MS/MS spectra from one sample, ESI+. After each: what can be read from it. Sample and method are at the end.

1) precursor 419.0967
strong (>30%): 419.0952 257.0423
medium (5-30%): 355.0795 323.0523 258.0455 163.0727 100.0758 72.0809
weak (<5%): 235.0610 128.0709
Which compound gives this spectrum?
Ion formula probably C18H20NaO10+. (p = 0.51). Eluted at 2.8 min.
Peak formulas, by exact mass: m/z 163.0727 C8H12NaO2+; m/z 235.0610 C12H11O5+; m/z 257.0423 C12H10NaO5+; m/z 355.0795 C17H16NaO7+ (loss of CH2O2 + H2O); m/z 419.0952 C18H20NaO10+ (precursor)

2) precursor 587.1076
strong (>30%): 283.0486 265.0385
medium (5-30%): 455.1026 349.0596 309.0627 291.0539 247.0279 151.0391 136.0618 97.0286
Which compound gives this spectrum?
Fragments with one fitting formula: 136.0618 C5H6N5+, 97.0286 C5H5O2+. Commonly read as 136.0618 (protonated adenine), though other structures fit. Candidate ion formulas, none certain: C25H23N4O11S+, score 0.11. Eluted at 2.8 min.

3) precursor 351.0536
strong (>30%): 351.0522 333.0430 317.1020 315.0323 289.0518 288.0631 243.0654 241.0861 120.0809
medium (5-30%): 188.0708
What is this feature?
Mass differences fit H2O to 333.0430, 2 H2O to 315.0323. Fragments with one fitting formula: 120.0809 C8H10N+. Commonly read as 120.0809 (phenylalanine immonium), though other structures fit. Eluted at 3.2 min.

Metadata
Species: Alternaria
Instrument: Q Exactive
Preparation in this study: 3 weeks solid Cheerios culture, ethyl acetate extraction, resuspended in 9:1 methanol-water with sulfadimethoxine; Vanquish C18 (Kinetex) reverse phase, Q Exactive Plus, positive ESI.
Material: fungal culture extract
Extract: ethyl acetate
Method: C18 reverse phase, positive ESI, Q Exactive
Time: 3 weeks
Data set: Chemical and Genetic Fungal Diversity
